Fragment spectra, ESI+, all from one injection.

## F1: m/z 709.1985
- major (> 25 %): 283.0583 [C16H11O5+]	313.0698 [C17H13O6+]	337.0704 [C19H13O6+]	397.0915	415.1023	433.1122
- minor (≤ 25 %): 103.0381 [C4H7O3+]	115.0367 [C5H7O3+]	127.0377 [C6H7O3+]	145.0491 [C6H9O4+]	175.0581 [C7H11O5+]	284.0637	314.0744	338.0727	361.0680 [C21H13O6+]	367.0801 [C20H15O7+]	379.0812	380.0831	398.0904	416.1066	434.1162	637.1475 [C32H29O14+ (loss of H8O4)]
-> Tentative composition C32H37O18+. tR 3.9 min.

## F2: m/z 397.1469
- major (> 25 %): 234.0860	235.0923 [C11H16NaO4+]	397.1454 [C17H26NaO9+ (precursor)]
- minor (≤ 25 %): 98.9736	177.0518	185.0430 [C8H9O5+]	189.0505 [C9H10NaO3+]	216.0695	219.0600 [C10H12NaO4+]	225.0687	236.0965	366.1288	367.1410
-> [M+Na]+ of C17H26O9; a weak lead is Dihydrosyringin, COc1cc(CCCO)cc(OC)c1OC1OC(CO)C(O)C(O)C1O or something close to it. Class: Organooxygen compounds. tR 2.9 min.
Structure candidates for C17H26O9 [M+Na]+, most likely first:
  53% Dihydrosyringin, COc1cc(CCCO)cc(OC)c1OC1OC(CO)C(O)C(O)C1O
  47% not listed

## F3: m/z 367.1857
- major (> 25 %): 160.0743 [C10H10NO+]
- minor (≤ 25 %): 116.0691	161.0774	203.0504	322.1273 [C16H20NO6+ (loss of C2H7N)]	365.1039	367.1865 [C18H27N2O6+ (precursor)]
-> [M+H]+ of C18H26N2O6; a weak lead is CN(C)CCc1c[nH]c2ccc(OC3OC(CO)C(O)C(O)C3O)cc12 or something close to it. tR 0.4 min.
Structure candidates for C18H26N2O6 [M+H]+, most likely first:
  53% CN(C)CCc1c[nH]c2ccc(OC3OC(CO)C(O)C(O)C3O)cc12
  18% CN(C)CCc1c[nH]c2cc(OC3OC(CO)C(O)C(O)C3O)ccc12
  29% not listed

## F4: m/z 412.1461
- major (> 25 %): 136.0606	175.0573
- minor (≤ 25 %): 85.0281 [C4H5O2+]	97.0309	103.0374 [C4H7O3+]	115.0351	127.0361	137.0631	157.0488	166.0823	176.0619	203.0523
-> Tentative composition C16H22N5O8+. tR 0.7 min.

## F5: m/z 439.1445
- major (> 25 %): 127.0378 [C6H7O3+]
- minor (≤ 25 %): 81.0341 [C5H5O+]	85.0279 [C4H5O2+]	97.0275 [C5H5O2+]	99.0440 [C5H7O2+]	103.0377 [C4H7O3+]	109.0279 [C6H5O2+]	128.0417	129.0164 [C5H5O4+]	145.0478 [C6H9O4+]	147.0257	169.0480 [C8H9O4+]	187.0578 [C8H11O5+]	213.0387 [C9H9O6+]	231.0488 [C9H11O7+]	273.0595 [C11H13O8+]	375.0879
-> Ion C17H27O13+, likely [M+H]+ of C17H26O13; structure open. Class: Saccharolipids. tR 2.8 min.

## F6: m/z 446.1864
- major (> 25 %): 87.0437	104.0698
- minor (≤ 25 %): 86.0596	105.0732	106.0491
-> By mass alone: 106.0491 C3H8NO3+, 104.0698 C4H10NO2+, 87.0437 C4H7O2+, 86.0596 C4H8NO+. Ranked ion formulas (unconfirmed): C16H32NO13+ (score 0.49, explains 89%). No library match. tR 0.3 min.

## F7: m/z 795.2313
- major (> 25 %): 347.0752 [C17H15O8+]	795.2338 [C34H44NaO20+ (precursor)]
- minor (≤ 25 %): 109.0280	127.0377 [C6H7O3+]	129.0523	187.0564	303.0846	304.0875	331.0975	348.0799	349.0833	483.1079	487.1190	488.1258	503.0922	633.1766	634.1808	668.1619	793.2171
-> Tentative composition C34H44NaO20+. tR 3.7 min.

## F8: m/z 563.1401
- major (> 25 %): 177.0536 [C10H9O3+]
- minor (≤ 25 %): 145.0269 [C9H5O2+]	178.0574
-> Tentative composition C26H27O14+. tR 3.8 min.
Structure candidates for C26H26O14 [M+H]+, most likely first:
  18% COc1cc(C=CC(=O)OC(C(=O)O)C(O)C(OC(=O)C=Cc2ccc(O)c(OC)c2)C(O)C(=O)O)ccc1O
  9% COc1cc(C=CC(=O)OC(C(=O)O)C(O)C(O)C(OC(=O)C=Cc2ccc(O)c(OC)c2)C(=O)O)ccc1O (in silico)
  73% not listed

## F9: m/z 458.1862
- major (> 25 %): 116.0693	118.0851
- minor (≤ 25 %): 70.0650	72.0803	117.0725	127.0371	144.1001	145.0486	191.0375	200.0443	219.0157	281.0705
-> By mass alone: 118.0851 C5H12NO2+, 116.0693 C5H10NO2+, 72.0803 C4H10N+, 70.0650 C4H8N+. No formula scored well. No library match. tR 0.3 min.

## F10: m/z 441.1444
- major (> 25 %): 108.0441 [C6H6NO+]	124.0862 [C6H10N3+]	186.0327	204.0427	441.1433 [C18H25N4O7S+ (precursor)]
- minor (≤ 25 %): 85.0281 [C4H5O2+]	92.0509 [C3H10NS+]	93.0567	106.0657 [C7H8N+]	109.0461	122.0613	124.0394 [C6H6NO2+]	127.0361	145.0471	153.0409	156.0104 [C6H6NO2S+]	239.1277	270.0946	279.0901 [C12H15N4O2S+]	286.0919	318.0628 [C12H16NO7S+]	321.1033 [C15H17N2O6+]
-> [M+H]+ of C18H24N4O7S, probably Cc1cc(C)nc(NS(=O)(=O)c2ccc(NC3OC(CO)C(O)C(O)C3O)cc2)n1. Class: Benzene and substituted derivatives. tR 1.1 min.
Structure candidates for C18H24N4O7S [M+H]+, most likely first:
  75% Cc1cc(C)nc(NS(=O)(=O)c2ccc(NC3OC(CO)C(O)C(O)C3O)cc2)n1
  25% not listed

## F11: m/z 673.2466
- major (> 25 %): 203.0518	493.1833	673.2466 [C32H42NaO14+ (precursor)]
- minor (≤ 25 %): 158.9959	177.0520	185.0410 [C6H10NaO5+]	204.0535	283.0728	363.0714	397.1651	415.1667 [C21H28NaO7+]	449.1930	450.1926	494.1810	511.1931	512.1941	525.1827	545.1719	569.1644	611.2493	629.2571 [C31H42NaO12+ (loss of CO2)]	630.2618
-> [M+Na]+ of C32H42O14; a weak lead is CC1(C)OC2CC(=O)OCC23C1CC(=O)C1(C)C3CCC(C)(C(OC2OC(CO)C(O)C(O)C2O)c2ccoc2)C12OC2C(=O)O or something close to it. Class: Prenol lipids. tR 3.8 min.
Structure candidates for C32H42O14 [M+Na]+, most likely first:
  55% CC1(C)OC2CC(=O)OCC23C1CC(=O)C1(C)C3CCC(C)(C(OC2OC(CO)C(O)C(O)C2O)c2ccoc2)C12OC2C(=O)O
  5% Ichangin 4-glucoside, CC(C)(O)C1CC(=O)C2(C)C(CCC3(C)C(c4ccoc4)OC(=O)C4OC432)C12COC(=O)CC2OC1OC(CO)C(O)C(O)C1O
  40% not listed

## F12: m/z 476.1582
- major (> 25 %): 161.0584 [C10H9O2+]	193.0849 [C11H13O3+]
- minor (≤ 25 %): 105.0699	133.0630 [C9H9O+]	162.0612	177.0508	194.0884
-> Tentative composition C20H30NO10S+. tR 1.8 min.

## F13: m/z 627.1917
- major (> 25 %): 153.0173 [C7H5O4+]	195.0278 [C9H7O5+]	273.0746 [C15H13O5+]	301.0703 [C16H13O6+]	319.0801 [C16H15O7+]
- minor (≤ 25 %): 85.0276 [C4H5O2+]	129.0527 [C6H9O3+]	137.0584 [C8H9O2+]	245.0771 [C14H13O4+]	263.0543 [C13H11O6+]	320.0836	325.0698 [C18H13O6+]	355.0794 [C19H15O7+]	367.0800	385.0922	409.0910 [C15H21O13+]	439.1022 [C16H23O14+]	451.1031 [C17H23O14+]	457.1160 [C16H25O15+]	469.1128 [C17H25O15+]	487.1242 [C17H27O16+]	624.0338
-> Ion C28H35O16+, likely [M+H]+ of C28H34O16; structure open. tR 3.5 min.
Structure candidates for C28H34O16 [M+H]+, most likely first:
  8% COc1ccc(C2Oc3cc(OC4OC(CO)C(O)C(O)C4OC4OC(C)C(O)C(O)C4O)cc(O)c3C(=O)C2O)cc1O
  3% COc1cc(C2Oc3cc(O)cc(O)c3C(=O)C2OC2OC(COC3OC(C)C(O)C(O)C3O)C(O)C(O)C2O)ccc1O
  89% not listed

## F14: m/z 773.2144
- major (> 25 %): 303.0486 [C15H11O7+]	465.1020
- minor (≤ 25 %): 85.0276	129.0517	304.0526	466.1077	611.2299
-> [M+H]+ of C33H40O21; a weak lead is CC1OC(OCC2OC(Oc3cc(O)c4c(=O)c(OC5OC(CO)C(O)C(O)C5O)c(-c5ccc(O)c(O)c5)oc4c3)C(O)C(O)C2O)C(O)C(O)C1O or something close to it. Class: Flavonoids. tR 3.2 min.

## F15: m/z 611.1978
- major (> 25 %): 303.0854 [C16H15O6+]
- minor (≤ 25 %): 85.0283 [C4H5O2+]	129.0535 [C6H9O3+]	153.0172 [C7H5O4+]	177.0535 [C10H9O3+]	195.0272 [C9H7O5+]	263.0549 [C13H11O6+]	304.0889
-> [M+H]+ of C28H34O15; a weak lead is Hesperidin, COc1ccc(C2CC(=O)c3c(O)cc(OC4OC(COC5OC(C)C(O)C(O)C5O)C(O)C(O)C4O)cc3O2)cc1O or something close to it. Class: Flavonoids. tR 3.7 min.
Structure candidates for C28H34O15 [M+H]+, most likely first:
  52% Hesperidin, COc1ccc(C2CC(=O)c3c(O)cc(OC4OC(COC5OC(C)C(O)C(O)C5O)C(O)C(O)C4O)cc3O2)cc1O
  15% Neohesperidin, COc1ccc(C2CC(=O)c3c(O)cc(OC4OC(CO)C(O)C(O)C4OC4OC(C)C(O)C(O)C4O)cc3O2)cc1O
  33% not listed

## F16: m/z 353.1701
- major (> 25 %): 148.0741 [C9H10NO+]	160.0744 [C10H10NO+]
- minor (≤ 25 %): 149.0776	161.0775	191.1167	310.1272 [C15H20NO6+ (loss of C2H5N)]	322.1279 [C16H20NO6+ (loss of CH5N)]
-> [M+H]+ of C17H24N2O6; a weak lead is CNCCc1c[nH]c2ccc(OC3OC(CO)C(O)C(O)C3O)cc12 or something close to it. Class: Organooxygen compounds. tR 0.4 min.
Structure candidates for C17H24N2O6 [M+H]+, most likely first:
  64% CNCCc1c[nH]c2ccc(OC3OC(CO)C(O)C(O)C3O)cc12
  3% CNCCc1c[nH]c2cc(OC3OC(CO)C(O)C(O)C3O)ccc12 (in silico)
  33% not listed

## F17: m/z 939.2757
- major (> 25 %): 939.2745 [C40H52NaO24+ (precursor)]
- minor (≤ 25 %): 163.0588 [C6H11O5+]	195.0284 [C9H7O5+]	303.0851 [C16H15O6+]	304.0904	305.0889	327.0844	329.0882	345.0927	631.1655	632.1647	633.1796	634.1797	667.1572	793.2140	811.1979	812.2012	853.2045	854.2141	877.2738 [C39H50NaO21+ (loss of CH2O3)]	895.2145	896.2234
-> Ion C40H52NaO24+, likely [M+Na]+ of C40H52O24; structure open. Another ion of the same compound would help confirm this. tR 3.9 min.

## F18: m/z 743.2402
- major (> 25 %): 271.0580 [C15H11O5+]	273.0738 [C15H13O5+]	433.1120
- minor (≤ 25 %): 127.0400	129.0551 [C6H9O3+]	153.0196	177.0509	195.0313	213.0431	272.0613	274.0789	315.0853 [C17H15O6+]	339.0831 [C19H15O6+]	434.1107	435.1314 [C14H27O15+]	595.1666 [C27H31O15+]	596.1647
-> Ion C33H43O19+, likely [M+H]+ of C33H42O19; structure open. Class: Flavonoids. tR 3.5 min.
Structure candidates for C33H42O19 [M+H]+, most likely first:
  8% CC1OC(OCC2OC(Oc3cc(O)c4c(c3)OC(c3ccc(OC5OC(CO)C(O)C(O)C5O)cc3)CC4=O)C(O)C(O)C2O)C(O)C(O)C1O
  8% CC1OC(OC2C(Oc3cc(O)c4c(c3)OC(c3ccc(O)cc3)CC4=O)OC(COC3OC(CO)C(O)C(O)C3O)C(O)C2O)C(O)C(O)C1O (in silico)
  6% CC1OC(OC2C(Oc3cc(O)c4c(c3)OC(c3ccc(O)cc3)CC4=O)OC(CO)C(O)C2O)C(O)C(O)C1OC1OC(CO)C(O)C(O)C1O
  4% CC1OC(OC2C(Oc3cc(O)c4c(c3)OC(c3ccc(OC5OC(CO)C(O)C(O)C5O)cc3)CC4=O)OC(CO)C(O)C2O)C(O)C(O)C1O
  74% not listed

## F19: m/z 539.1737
- major (> 25 %): 232.0698	539.1727 [C23H32NaO13+ (precursor)]
- minor (≤ 25 %): 127.0382 [C6H7O3+]	169.0445 [C6H10NaO4+]	185.0393 [C6H10NaO5+]	233.0782	267.0862 [C13H15O6+]	268.0944	313.0879	329.0841	330.0899	395.1352	396.1294	437.1446 [C21H25O10+]	477.1735 [C22H30NaO10+ (loss of CH2O3)]	478.1739	479.1537	480.1522
-> [M+Na]+ of C23H32O13; a weak lead is COc1cc(C=CCO)cc(OC)c1OC1OC(COC(=O)CC(C)(O)CC(=O)O)C(O)C(O)C1O or something close to it. Class: Saccharolipids. tR 3.5 min.
Structure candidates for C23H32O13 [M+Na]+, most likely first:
  56% COc1cc(C=CCO)cc(OC)c1OC1OC(COC(=O)CC(C)(O)CC(=O)O)C(O)C(O)C1O
  44% not listed

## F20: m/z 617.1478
- major (> 25 %): 479.0932	497.1051	527.1168	540.0037	581.1265	599.1371 [C27H28NaO14+ (loss of H2O)]	617.1487 [C27H30NaO15+ (precursor)]
- minor (≤ 25 %): 325.0676	337.0717	355.0793	379.0802	409.0900	411.0362	429.0470	441.0499	457.1089	471.0607	477.9870	509.1032	531.0822	558.0137	600.1406
-> [M+Na]+ of C27H30O15; a weak lead is Vicenin 2, O=c1cc(-c2ccc(O)cc2)oc2c(C3OC(CO)C(O)C(O)C3O)c(O)c(C3OC(CO)C(O)C(O)C3O)c(O)c12 or something close to it. tR 3.4 min.
Structure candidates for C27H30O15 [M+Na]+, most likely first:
  30% Vicenin 2, O=c1cc(-c2ccc(O)cc2)oc2c(C3OC(CO)C(O)C(O)C3O)c(O)c(C3OC(CO)C(O)C(O)C3O)c(O)c12
  70% not listed

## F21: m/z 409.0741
- major (> 25 %): 145.0264	177.0544 [C10H9O3+ feruloyl acylium]	233.0257
- minor (≤ 25 %): 117.0338 [C8H5O+]	146.0311	149.0591 [C9H9O2+]	178.0525	199.0343 [C10H8NaO3+]	234.0367	409.0786
-> [M+Na]+ of C16H18O11, probably O-Feruloylgalactaric acid, COc1cc(C=CC(=O)OC(C(=O)O)C(O)C(O)C(O)C(=O)O)ccc1O. Class: Organooxygen compounds. tR 2.7 min.
Structure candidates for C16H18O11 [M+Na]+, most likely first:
  85% O-Feruloylgalactaric acid, COc1cc(C=CC(=O)OC(C(=O)O)C(O)C(O)C(O)C(=O)O)ccc1O
  15% not listed

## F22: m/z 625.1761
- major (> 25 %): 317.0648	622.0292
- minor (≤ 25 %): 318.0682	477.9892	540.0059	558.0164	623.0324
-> Ion formula C28H33O16+; adduct and structure open. Much of the strong signal is not assigned to this ion. tR 4.0 min.

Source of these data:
Source given for the study: food metagenome
MS platform: maXis
Run details: material: Orange_raw
Data set: Qemistree Food data set with inputs
